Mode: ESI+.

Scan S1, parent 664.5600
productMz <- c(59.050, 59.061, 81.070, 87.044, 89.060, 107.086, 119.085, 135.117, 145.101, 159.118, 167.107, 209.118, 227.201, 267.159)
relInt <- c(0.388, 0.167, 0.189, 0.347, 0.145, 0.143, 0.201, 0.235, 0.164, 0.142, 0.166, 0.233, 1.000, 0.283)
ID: Small ions: 159.118 C12H15+, 145.101 C11H13+, 135.117 C10H15+, 119.085 C9H11+, 107.086 C8H11+, 89.060 C4H9O2+, 87.044 C4H7O2+, 81.070 C6H9+, 59.061 C2H7N2+, 59.050 C3H7O+. RT = 6.6 min

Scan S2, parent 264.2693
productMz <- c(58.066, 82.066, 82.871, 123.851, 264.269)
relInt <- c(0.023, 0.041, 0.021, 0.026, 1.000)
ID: Ion formula probably C18H34N+. Possibly formed in the source. Estimated probability 0.88. RT = 7.1 min.
Fragment ions: 58.066 C3H8N+; 82.066 C5H8N+ (C13H26 lost); 264.269 C18H34N+ (precursor)

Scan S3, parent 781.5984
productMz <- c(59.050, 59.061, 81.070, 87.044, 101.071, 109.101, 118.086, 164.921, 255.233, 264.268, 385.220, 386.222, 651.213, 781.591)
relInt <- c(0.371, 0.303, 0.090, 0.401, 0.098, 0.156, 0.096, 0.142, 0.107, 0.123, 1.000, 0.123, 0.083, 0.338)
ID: Small ions: 118.086 C5H12NO2+, 109.101 C8H13+, 101.071 C4H9N2O+, 87.044 C4H7O2+, 81.070 C6H9+, 59.061 C2H7N2+, 59.050 C3H7O+. RT = 7.2 min

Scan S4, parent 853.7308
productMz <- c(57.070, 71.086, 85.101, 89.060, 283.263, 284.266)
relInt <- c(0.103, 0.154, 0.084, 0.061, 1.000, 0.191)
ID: Small ions: 89.060 C4H9O2+, 85.101 C6H13+, 71.086 C5H11+, 57.070 C4H9+. RT = 7.6 min

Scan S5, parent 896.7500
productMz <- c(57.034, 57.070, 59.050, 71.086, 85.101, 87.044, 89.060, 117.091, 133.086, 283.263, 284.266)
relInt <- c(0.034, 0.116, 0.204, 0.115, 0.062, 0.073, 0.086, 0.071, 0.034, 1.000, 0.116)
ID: Small ions: 89.060 C4H9O2+, 87.044 C4H7O2+, 85.101 C6H13+, 71.086 C5H11+, 59.050 C3H7O+, 57.070 C4H9+. RT = 7.6 min

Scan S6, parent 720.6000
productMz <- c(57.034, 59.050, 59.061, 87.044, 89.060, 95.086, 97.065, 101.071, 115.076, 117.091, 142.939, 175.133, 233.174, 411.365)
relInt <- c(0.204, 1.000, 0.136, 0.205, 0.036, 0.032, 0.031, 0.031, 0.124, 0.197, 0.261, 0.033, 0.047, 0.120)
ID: Small ions: 87.044 C4H7O2+, 59.061 C2H7N2+, 59.050 C3H7O+, 57.034 C3H5O+. RT = 7.4 min

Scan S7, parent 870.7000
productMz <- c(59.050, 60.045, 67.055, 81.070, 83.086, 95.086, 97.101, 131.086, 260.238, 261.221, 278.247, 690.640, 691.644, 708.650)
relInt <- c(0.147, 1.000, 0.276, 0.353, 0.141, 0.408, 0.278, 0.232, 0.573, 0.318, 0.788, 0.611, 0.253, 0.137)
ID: Neutral losses: C6H10O5 to 708.650, C6H12O6 to 690.640. Small ions: 131.086 C10H11+, 97.101 C7H13+, 95.086 C7H11+, 83.086 C6H11+, 81.070 C6H9+, 67.055 C5H7+, 60.045 C2H6NO+, 59.050 C3H7O+. RT = 7.7 min

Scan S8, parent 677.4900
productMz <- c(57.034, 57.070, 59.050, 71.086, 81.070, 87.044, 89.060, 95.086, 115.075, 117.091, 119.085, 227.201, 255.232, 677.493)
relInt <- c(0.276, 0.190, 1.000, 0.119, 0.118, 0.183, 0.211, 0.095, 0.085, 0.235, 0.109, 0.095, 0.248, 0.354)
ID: Small ions: 119.085 C9H11+, 95.086 C7H11+, 89.060 C4H9O2+, 87.044 C4H7O2+, 81.070 C6H9+, 71.086 C5H11+, 59.050 C3H7O+, 57.070 C4H9+, 57.034 C3H5O+. Often a marker: 89.060 (polyethylene glycol unit); isomers are possible. RT = 6.7 min

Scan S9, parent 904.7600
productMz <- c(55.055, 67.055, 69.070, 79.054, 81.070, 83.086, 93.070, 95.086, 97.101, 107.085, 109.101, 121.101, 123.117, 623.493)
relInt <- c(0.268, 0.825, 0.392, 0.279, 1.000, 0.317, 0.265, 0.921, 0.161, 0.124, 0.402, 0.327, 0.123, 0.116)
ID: Small ions: 123.117 C9H15+, 121.101 C9H13+, 109.101 C8H13+, 107.085 C8H11+, 97.101 C7H13+, 95.086 C7H11+, 93.070 C7H9+, 83.086 C6H11+, 81.070 C6H9+, 79.054 C6H7+, 69.070 C5H9+, 67.055 C5H7+, 55.055 C4H7+. RT = 6.7 min

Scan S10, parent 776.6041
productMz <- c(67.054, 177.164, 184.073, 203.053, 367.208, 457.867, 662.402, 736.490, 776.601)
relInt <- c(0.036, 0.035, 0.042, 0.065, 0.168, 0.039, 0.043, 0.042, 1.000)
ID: A weak lead: HexCer 38:2;O2, C44H83NO8, [M+Na]+. A better scan would help confirm this. Estimated probability 0.64. RT = 6.8 min.
Fragment ions: 67.054 C5H7+; 177.164 C13H21+; 203.053 C6H12NaO6+; 776.601 C44H83NNaO8+ (precursor)

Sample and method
Organism or sample type: Homo sapiens
Mass spectrometer: Q Exactive
Material: feces
Extract: ethanol-water (9:1)
Time: day 4
Method: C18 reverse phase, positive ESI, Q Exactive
